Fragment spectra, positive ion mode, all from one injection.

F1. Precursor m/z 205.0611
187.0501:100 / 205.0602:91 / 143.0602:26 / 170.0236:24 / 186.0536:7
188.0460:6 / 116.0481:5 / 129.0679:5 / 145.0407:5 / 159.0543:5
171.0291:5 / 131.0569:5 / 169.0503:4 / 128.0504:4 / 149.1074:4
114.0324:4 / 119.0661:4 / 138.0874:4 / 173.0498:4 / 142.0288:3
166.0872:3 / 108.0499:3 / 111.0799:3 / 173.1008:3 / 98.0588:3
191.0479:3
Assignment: Tentatively 2-amino-4-oxo-1H-quinoline-3-carboxylic acid, Nc1[nH]c2ccccc2c(=O)c1C(=O)O (C10H8N2O3, [M+H]+). RT = 3.2 min.
Annotated peaks: 205.0602: C10H9N2O3+ (precursor) | 187.0501: C10H7N2O2+ (H2O lost) | 159.0543: C9H7N2O+ (CH2O2 lost) | 143.0602: C9H7N2+ (CH2O3 lost) | 128.0504: C9H6N+ (CH3NO3 lost)
Structure candidates for C10H8N2O3 [M+H]+, most likely first: 2-amino-4-oxo-1H-quinoline-3-carboxylic acid, Nc1[nH]c2ccccc2c(=O)c1C(=O)O, p=59% | something else, p=41%

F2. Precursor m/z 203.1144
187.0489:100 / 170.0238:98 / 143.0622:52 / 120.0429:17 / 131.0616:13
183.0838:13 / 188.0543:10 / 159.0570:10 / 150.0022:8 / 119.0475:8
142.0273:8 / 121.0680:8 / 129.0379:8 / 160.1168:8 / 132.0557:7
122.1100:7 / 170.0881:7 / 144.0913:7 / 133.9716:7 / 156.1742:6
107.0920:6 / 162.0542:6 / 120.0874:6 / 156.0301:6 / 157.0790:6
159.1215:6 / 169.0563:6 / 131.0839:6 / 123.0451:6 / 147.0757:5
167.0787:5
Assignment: Low-mass fragments fit 147.0757 C5H11N2O3+. No confident formula. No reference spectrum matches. RT = 3.1 min

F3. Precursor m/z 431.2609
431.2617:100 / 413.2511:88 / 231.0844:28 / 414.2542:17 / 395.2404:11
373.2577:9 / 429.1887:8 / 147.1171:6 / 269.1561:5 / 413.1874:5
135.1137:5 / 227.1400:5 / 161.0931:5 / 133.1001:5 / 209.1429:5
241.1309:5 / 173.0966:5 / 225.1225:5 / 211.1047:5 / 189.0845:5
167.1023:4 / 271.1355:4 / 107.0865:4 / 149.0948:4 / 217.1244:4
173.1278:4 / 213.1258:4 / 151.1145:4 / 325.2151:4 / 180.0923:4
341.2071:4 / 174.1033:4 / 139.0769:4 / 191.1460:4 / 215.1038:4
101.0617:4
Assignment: Mass differences fit H2O to 413.2511, 2 H2O to 395.2404. Low-mass fragments fit 147.1171 C11H15+. No confident formula. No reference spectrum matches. RT = 3.9 min

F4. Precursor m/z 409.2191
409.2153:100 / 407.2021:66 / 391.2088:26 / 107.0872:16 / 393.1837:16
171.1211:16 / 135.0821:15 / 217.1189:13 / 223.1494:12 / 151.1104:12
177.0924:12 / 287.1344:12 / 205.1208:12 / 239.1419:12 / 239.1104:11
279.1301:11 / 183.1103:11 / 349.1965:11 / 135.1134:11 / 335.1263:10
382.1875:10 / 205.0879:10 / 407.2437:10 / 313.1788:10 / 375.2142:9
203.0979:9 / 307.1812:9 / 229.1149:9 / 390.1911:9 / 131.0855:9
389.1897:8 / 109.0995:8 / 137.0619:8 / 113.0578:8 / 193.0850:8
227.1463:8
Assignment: Mass differences fit H2O to 391.2088. Low-mass fragments fit 131.0855 C10H11+. No confident formula. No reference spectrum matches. RT = 3.4 min

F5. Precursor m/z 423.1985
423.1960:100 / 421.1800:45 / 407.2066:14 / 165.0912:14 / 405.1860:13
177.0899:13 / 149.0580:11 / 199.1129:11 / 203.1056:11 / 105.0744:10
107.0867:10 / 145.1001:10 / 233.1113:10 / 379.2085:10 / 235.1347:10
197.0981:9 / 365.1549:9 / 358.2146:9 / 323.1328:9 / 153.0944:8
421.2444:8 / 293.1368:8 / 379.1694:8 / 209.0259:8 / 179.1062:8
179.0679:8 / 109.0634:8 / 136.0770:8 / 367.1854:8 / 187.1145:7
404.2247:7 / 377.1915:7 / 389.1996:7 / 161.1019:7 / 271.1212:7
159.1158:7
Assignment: Best ion formula, uncertain: C20H32NaO8+. RT = 3.2 min

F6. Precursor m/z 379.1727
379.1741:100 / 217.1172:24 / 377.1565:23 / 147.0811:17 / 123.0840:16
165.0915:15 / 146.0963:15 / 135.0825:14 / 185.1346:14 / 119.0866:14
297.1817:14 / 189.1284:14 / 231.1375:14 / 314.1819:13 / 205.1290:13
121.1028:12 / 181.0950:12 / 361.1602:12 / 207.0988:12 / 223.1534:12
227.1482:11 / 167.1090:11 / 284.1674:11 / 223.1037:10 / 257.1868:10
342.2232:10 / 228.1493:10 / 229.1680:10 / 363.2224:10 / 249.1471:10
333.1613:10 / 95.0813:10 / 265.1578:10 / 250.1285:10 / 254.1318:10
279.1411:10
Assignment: Best ion formula, uncertain: C20H27O7+. This scan alone may not settle the call. RT = 3.7 min

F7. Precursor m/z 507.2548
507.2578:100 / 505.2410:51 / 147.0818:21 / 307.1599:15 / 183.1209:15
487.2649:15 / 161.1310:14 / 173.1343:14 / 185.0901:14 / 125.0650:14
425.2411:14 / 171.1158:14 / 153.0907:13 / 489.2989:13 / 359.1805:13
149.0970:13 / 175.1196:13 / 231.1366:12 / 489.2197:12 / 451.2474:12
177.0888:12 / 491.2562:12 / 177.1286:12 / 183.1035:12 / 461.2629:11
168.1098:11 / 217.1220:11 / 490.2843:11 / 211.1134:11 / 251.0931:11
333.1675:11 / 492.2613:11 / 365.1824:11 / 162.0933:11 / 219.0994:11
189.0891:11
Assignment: Best ion formula, uncertain: C25H40NaO9+. This scan alone may not settle the call. RT = 3.9 min

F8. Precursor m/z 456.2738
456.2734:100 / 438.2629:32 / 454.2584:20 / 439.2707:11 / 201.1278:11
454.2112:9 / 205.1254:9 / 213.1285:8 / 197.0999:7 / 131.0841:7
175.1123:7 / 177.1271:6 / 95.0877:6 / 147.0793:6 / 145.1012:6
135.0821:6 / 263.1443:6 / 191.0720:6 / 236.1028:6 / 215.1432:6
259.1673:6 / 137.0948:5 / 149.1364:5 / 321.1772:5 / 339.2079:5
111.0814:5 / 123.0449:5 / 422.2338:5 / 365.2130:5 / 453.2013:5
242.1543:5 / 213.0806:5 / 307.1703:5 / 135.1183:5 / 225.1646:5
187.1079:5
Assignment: Best ion formula, uncertain: C27H38NO5+. RT = 3.9 min

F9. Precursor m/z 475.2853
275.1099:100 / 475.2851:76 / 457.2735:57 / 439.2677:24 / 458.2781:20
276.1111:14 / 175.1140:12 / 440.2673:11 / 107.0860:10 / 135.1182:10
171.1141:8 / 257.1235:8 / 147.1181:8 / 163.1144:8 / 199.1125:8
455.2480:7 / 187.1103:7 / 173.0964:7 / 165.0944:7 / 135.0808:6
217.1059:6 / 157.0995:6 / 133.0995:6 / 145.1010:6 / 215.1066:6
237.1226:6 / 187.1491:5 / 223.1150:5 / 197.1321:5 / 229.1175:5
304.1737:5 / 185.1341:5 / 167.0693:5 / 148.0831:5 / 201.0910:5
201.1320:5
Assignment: Best ion formula, uncertain: C28H43O4S+. This scan alone may not settle the call. RT = 3.9 min.
Annotated peaks: 475.2851: C28H43O4S+ (precursor) | 439.2677: C28H39O2S+ (2 H2O lost) | 275.1099: C16H19O2S+ | 223.1150: C13H19OS+ | 215.1066: C14H15O2+ | 201.0910: C13H13O2+ | 199.1125: C14H15O+ | 197.1321: C15H17+ | 175.1140: C9H19OS+ | 173.0964: C12H13O+ | 167.0693: C9H11O3+ | 165.0944: C7H17O2S+ | 163.1144: C8H19OS+ | 145.1010: C11H13+ | 135.0808: C9H11O+ | 107.0860: C8H11+
Structure candidates for C28H42O4S [M+H]+, most likely first: Lunacalcipol, C=C1C(=CC=C2CCCC3(C)C(C(C)CC=CS(=O)(=O)C(C)(C)C)=CCC23)CC(O)CC1O, p=33% | something else, p=67%

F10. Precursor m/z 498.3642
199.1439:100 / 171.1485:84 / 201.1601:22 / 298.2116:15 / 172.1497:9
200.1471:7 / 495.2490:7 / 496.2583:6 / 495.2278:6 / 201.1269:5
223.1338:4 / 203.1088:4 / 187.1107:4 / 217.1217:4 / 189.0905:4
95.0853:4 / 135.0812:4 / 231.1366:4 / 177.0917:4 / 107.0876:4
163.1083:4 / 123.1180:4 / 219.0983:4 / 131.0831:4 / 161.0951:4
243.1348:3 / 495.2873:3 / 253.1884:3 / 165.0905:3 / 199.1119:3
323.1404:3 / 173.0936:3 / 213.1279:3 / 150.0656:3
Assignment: Likely formula C25H47N5O5 ([M+H]+, ion C25H48N5O5+). RT = 3.7 min.
Annotated peaks: 298.2116: C15H28N3O3+ | 223.1338: C13H19O3+ | 217.1217: C14H17O2+ | 201.1601: C10H21N2O2+ | 201.1269: C14H17O+ | 199.1439: C10H19N2O2+ | 189.0905: C12H13O2+ | 187.1107: C13H15O+ | 171.1485: C9H19N2O+ | 95.0853: C7H11+
Structure candidates for C25H47N5O5 [M+H]+, most likely first: CC(C)C(C=O)NC(=O)C(NC(=O)C(NC(=O)C(NC(=O)C(N)C(C)C)C(C)C)C(C)C)C(C)C (in silico), p=12% | something else, p=88%

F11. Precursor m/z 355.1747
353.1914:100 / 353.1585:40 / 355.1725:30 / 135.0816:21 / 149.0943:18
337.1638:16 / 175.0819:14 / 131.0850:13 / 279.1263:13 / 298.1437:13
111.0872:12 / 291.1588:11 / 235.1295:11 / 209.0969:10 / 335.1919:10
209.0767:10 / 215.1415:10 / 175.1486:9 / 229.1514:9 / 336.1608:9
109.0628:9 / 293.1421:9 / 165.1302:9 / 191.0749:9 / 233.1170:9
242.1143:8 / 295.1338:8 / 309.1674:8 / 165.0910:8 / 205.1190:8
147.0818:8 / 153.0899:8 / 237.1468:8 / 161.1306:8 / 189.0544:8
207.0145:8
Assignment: Best ion formula, uncertain: C18H27O7+. RT = 3.4 min

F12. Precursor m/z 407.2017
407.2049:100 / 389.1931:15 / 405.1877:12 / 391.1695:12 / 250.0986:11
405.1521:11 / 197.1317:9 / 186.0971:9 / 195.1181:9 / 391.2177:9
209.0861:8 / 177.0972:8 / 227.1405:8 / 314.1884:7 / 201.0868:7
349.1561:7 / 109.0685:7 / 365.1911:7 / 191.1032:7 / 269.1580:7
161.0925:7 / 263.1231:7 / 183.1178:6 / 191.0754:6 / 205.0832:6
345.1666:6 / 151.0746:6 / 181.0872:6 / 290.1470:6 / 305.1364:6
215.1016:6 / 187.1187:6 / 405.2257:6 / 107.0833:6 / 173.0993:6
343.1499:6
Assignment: Best ion formula, uncertain: C20H32NaO7+. This scan alone may not settle the call. RT = 3.6 min

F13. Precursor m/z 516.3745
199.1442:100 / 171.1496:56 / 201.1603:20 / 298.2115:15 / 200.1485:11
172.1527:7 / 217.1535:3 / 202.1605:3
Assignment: Best ion formula, uncertain: C25H50N5O6+. This ion alone may not settle the call. RT = 3.8 min.
Annotated peaks: 298.2115: C15H28N3O3+ | 201.1603: C10H21N2O2+ | 199.1442: C10H19N2O2+ | 171.1496: C9H19N2O+

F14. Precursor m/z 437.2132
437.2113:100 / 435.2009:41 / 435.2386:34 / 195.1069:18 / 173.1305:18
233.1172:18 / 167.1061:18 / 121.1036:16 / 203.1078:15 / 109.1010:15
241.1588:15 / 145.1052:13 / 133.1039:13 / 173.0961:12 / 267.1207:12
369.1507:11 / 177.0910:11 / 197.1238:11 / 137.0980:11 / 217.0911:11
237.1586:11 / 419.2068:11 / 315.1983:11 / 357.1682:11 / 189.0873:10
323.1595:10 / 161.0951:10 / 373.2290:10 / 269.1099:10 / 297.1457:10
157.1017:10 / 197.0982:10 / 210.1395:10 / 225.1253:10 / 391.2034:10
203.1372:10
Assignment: Mass differences fit C5H8 to 369.1507. Low-mass fragments fit 157.1017 C12H13+, 109.1010 C8H13+. No confident formula. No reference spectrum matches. RT = 3.8 min

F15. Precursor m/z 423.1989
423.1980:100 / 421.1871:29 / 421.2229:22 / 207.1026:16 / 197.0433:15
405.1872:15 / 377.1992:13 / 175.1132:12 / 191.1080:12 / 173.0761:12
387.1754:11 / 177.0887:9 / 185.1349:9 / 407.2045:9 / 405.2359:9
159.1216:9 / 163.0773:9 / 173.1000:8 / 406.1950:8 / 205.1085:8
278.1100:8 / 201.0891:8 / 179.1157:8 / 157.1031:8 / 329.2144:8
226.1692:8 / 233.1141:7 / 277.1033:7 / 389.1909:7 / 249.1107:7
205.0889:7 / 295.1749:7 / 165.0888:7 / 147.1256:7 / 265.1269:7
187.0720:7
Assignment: Best ion formula, uncertain: C20H32NaO8+. RT = 3.6 min

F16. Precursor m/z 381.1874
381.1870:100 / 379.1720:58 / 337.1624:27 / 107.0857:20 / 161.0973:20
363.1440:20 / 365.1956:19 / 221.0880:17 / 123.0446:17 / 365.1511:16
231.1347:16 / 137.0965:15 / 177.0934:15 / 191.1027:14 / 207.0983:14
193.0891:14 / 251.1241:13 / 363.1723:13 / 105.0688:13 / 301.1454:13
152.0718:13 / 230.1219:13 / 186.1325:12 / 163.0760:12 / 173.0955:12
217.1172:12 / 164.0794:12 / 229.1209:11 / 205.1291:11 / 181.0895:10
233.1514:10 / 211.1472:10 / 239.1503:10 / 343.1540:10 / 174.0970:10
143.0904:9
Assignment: Low-mass fragments fit 137.0965 C9H13O+, 123.0446 C7H7O2+, 107.0857 C8H11+. No confident formula. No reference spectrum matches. RT = 3.2 min

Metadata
Species: Atta texana
MS platform: maXis
Material: ant trash material
Method: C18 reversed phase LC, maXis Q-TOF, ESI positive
Extract: dichloromethane-methanol (2:1)
Setting: trash location TB
Study: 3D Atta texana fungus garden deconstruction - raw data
Keywords: Atta texana, Fungus-growing Atta texana
MassIVE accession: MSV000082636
